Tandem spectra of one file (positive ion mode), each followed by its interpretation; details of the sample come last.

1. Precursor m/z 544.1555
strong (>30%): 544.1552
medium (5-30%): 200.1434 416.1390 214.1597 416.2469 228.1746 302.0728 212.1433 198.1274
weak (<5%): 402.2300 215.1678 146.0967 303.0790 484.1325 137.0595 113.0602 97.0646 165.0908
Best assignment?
Small ions: 146.0967 C10H12N+, 113.0602 C6H9O2+, 97.0646 C6H9O+. RT 6.4 min.

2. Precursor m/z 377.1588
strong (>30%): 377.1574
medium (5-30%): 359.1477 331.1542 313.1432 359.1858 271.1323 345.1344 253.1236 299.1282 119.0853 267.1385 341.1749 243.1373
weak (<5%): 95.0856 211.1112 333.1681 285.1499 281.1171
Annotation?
Precursor loses H2O to 359.1477, CO2 to 333.1681, CH2O2 to 331.1542, CH2O2 + H2O to 313.1432. C20H25O7+; most likely C20H24O7 as [M+H]+. No structure assigned. RT 6.4 min.

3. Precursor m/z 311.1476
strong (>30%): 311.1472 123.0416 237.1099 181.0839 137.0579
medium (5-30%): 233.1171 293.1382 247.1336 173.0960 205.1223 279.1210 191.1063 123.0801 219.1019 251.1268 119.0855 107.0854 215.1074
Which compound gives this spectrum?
Precursor loses H2O to 293.1382, CH4O to 279.1210, C2H4O2 to 251.1268. Tentative composition C14H24NaO6+. A better scan would help confirm this. RT 6.5 min.

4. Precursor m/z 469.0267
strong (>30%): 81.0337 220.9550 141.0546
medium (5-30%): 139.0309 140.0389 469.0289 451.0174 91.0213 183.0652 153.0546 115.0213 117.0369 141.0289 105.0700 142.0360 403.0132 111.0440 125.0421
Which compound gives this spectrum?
Precursor loses H2O to 451.0174. Small ions: 153.0546 C8H9O3+, 141.0546 C7H9O3+, 111.0440 C6H7O2+, 105.0700 C8H9+, 81.0337 C5H5O+. RT 6.5 min.

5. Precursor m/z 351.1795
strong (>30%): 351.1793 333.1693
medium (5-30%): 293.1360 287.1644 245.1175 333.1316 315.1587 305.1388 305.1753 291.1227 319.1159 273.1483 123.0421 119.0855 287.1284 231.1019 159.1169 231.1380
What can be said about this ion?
Precursor loses H2O to 333.1693, 2 H2O to 315.1587, C2H6O to 305.1388, CH2O2 + H2O to 287.1644. Tentative composition C19H27O6+. RT 6.5 min.

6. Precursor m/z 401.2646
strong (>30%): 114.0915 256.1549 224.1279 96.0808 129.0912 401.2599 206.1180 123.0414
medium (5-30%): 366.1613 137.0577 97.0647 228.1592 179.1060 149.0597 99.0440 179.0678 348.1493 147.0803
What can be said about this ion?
Tentatively COC(=O)CCCCCNC(=O)CCCCC(=O)NCCCCCC(=O)OC (C20H36N2O6, [M+H]+). Likely class: Fatty Acyls. RT 6.6 min.
Ranked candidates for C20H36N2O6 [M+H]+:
COC(=O)CCCCCNC(=O)CCCCC(=O)NCCCCCC(=O)OC (0.55)
none of these (0.45)

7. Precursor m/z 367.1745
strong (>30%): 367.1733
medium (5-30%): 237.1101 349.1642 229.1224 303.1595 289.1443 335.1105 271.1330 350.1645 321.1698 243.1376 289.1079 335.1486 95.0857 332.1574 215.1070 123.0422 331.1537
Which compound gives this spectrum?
Precursor loses H2O to 349.1642, CH4O to 335.1486, CH2O2 to 321.1698, CH2O2 + H2O to 303.1595. C19H27O7+; most likely C19H26O7 as [M+H]+. No structure assigned. A better scan would help confirm this. RT 6.6 min.

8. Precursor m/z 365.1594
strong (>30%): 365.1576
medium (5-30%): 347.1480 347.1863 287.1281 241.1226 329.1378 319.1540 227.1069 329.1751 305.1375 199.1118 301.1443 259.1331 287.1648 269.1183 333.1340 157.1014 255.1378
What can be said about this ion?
Precursor loses H2O to 347.1480, 2 H2O to 329.1378, CH2O2 to 319.1540, C2H4O2 to 305.1375. Main product ions: 347.1480 C19H23O6+, 287.1281 C17H19O4+. C19H25O7+; most likely C19H24O7 as [M+H]+. No structure assigned. RT 6.6 min.

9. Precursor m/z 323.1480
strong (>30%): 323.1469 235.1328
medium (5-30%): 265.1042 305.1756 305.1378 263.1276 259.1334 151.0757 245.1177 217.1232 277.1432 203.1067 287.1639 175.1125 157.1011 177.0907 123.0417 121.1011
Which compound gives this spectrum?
Precursor loses H2O to 305.1378, CH2O2 to 277.1432, C2H4O2 to 263.1276, C6H10O4 to 177.0907. Ranked ion formulas (unconfirmed): C17H23O6+ 0.66. Top candidate: [M+H]+ of C17H22O6. If C17H23O6+: main product ions: 305.1378 C17H21O5+, 263.1276 C15H19O4+, 259.1334 C16H19O3+, 245.1177 C15H17O3+, 235.1328 C14H19O3+, 151.0757 C9H11O2+. RT 6.7 min.

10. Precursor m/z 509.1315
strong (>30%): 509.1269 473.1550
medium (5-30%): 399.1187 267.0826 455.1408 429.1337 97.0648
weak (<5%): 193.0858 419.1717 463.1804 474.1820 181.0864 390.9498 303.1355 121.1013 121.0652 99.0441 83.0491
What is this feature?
Precursor loses HCl to 473.1550. Small ions: 121.1013 C9H13+, 121.0652 C8H9O+, 99.0441 C5H7O2+, 97.0648 C6H9O+, 83.0491 C5H7O+. RT 6.8 min.

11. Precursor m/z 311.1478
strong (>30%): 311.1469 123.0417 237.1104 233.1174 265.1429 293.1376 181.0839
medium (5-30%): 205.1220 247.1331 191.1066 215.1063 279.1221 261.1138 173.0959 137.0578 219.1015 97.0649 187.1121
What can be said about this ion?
Precursor loses H2O to 293.1376, CH4O to 279.1221, CH2O2 to 265.1429. Tentative composition C14H24NaO6+. A better scan would help confirm this. RT 6.8 min.

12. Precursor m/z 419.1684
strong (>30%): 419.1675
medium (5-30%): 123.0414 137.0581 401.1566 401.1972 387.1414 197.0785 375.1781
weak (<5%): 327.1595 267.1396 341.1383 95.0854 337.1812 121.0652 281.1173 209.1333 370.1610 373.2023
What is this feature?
Precursor loses CH4O to 387.1414, CO2 to 375.1781. Peaks explained: 401.1566 C20H26NaO7+, 137.0581 C6H10NaO2+, 123.0414 C5H8NaO2+. Tentative composition C20H28NaO8+. RT 6.8 min.

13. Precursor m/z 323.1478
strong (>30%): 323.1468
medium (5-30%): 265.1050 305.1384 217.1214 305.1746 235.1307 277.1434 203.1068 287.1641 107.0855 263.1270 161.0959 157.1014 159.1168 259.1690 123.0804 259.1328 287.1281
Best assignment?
Precursor loses H2O to 305.1384, CH2O2 to 277.1434, C2H4O2 to 263.1270, C6H10O5 to 161.0959. Tentative composition C15H24NaO6+. RT 6.8 min.

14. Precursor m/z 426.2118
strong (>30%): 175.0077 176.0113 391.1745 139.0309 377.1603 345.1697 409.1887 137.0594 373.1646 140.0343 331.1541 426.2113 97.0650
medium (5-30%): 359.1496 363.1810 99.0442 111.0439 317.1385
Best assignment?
Precursor loses H2O + NH3 to 391.1745. Tentative composition C21H32NO8+. RT 6.9 min.

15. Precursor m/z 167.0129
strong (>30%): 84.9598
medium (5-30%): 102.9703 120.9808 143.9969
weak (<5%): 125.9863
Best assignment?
Reads as inorganic or metal-containing ion. RT 6.9 min.

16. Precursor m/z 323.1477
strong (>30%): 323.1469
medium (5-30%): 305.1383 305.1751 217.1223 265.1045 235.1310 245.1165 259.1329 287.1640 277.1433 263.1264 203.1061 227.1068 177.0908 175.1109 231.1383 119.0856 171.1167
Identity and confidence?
Precursor loses H2O to 305.1383, CH2O2 to 277.1433, C2H4O2 to 263.1264, CH2O2 + H2O to 259.1329. Main product ions: 265.1045 C12H18NaO5+, 245.1165 C15H17O3+, 235.1310 C12H20NaO3+, 217.1223 C14H17O2+. Tentative composition C15H24NaO6+. RT 6.9 min.

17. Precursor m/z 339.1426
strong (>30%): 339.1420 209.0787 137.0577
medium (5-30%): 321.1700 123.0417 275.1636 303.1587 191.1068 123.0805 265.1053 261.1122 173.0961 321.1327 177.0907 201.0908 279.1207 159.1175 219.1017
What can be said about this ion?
Precursor loses H2O to 321.1327, C2H4O2 to 279.1207, C6H10O5 to 177.0907. RT 7.0 min.

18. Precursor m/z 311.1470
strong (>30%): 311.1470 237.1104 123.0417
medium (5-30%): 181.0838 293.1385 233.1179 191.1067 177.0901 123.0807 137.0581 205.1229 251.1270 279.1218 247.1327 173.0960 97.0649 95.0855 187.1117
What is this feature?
Precursor loses CH4O to 279.1218, C2H4O2 to 251.1270. C14H24NaO6+; most likely C14H24O6 as [M+Na]+. No structure assigned. A better scan would help confirm this. RT 7.0 min.

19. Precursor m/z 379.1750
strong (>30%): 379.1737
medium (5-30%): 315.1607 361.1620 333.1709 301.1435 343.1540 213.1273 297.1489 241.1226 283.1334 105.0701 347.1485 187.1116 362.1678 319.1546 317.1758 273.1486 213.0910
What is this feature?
Precursor loses CH4O to 347.1485, 2 H2O to 343.1540, C2H4O2 to 319.1546. Fragment formulas: 343.1540 C20H23O5+, 301.1435 C18H21O4+, 213.1273 C15H17O+. C20H27O7+; most likely C20H26O7 as [M+H]+. No structure assigned. RT 7.0 min.

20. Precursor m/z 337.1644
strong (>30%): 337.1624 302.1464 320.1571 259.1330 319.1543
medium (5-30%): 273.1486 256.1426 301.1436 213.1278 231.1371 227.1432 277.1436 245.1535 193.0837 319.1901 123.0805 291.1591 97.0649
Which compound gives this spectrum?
Precursor loses H2O to 319.1543, 2 H2O to 301.1436, C2H4O2 to 277.1436, CH2O2 + H2O to 273.1486. Small ions: 97.0649 C6H9O+. RT 7.0 min.

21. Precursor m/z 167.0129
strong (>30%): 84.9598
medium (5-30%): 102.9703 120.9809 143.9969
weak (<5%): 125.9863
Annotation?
Reads as inorganic or metal-containing ion. RT 7.1 min.

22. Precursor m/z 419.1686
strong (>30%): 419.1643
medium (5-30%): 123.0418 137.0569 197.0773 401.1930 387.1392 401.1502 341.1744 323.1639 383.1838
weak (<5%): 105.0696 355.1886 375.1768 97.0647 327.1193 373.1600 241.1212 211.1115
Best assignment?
Small ions: 105.0696 C8H9+, 97.0647 C6H9O+. RT 7.1 min.

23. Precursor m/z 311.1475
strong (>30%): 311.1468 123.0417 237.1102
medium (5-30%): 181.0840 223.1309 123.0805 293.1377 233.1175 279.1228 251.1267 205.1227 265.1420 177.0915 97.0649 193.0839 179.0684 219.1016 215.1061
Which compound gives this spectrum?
Precursor loses H2O to 293.1377, CH2O2 to 265.1420, C2H4O2 to 251.1267. Tentative composition C14H24NaO6+. A better scan would help confirm this. RT 7.1 min.

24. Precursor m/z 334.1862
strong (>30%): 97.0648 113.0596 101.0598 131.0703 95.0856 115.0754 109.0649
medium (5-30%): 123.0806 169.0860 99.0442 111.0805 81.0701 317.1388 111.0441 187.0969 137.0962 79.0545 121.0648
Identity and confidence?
Fragment formulas: 131.0703 C6H11O3+, 113.0596 C6H9O2+, 101.0598 C5H9O2+, 97.0648 C6H9O+. C15H28NO7+; most likely C15H24O7 as [M+NH4]+. No structure assigned. RT 7.1 min.
Ranked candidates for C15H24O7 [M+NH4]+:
CC1(C)OCC(C2OC(C)(C)OC2C2OC(C)(C)OC2=O)O1 (0.11)
none of these (0.89)

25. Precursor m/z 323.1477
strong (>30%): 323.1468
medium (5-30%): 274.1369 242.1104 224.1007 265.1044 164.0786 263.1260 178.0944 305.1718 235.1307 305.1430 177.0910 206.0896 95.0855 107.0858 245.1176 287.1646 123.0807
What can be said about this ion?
Precursor loses C2H4O2 to 263.1260, C6H10O4 to 177.0910. Small ions: 107.0858 C8H11+, 95.0855 C7H11+. RT 7.2 min.

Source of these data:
Source given for the study: environmental samples
MS platform: Q Exactive
This injection: material: seawater dissolved organic matter extract; extract: PPL solid-phase extraction, methanol eluate; setting: dark incubation experiment
Title: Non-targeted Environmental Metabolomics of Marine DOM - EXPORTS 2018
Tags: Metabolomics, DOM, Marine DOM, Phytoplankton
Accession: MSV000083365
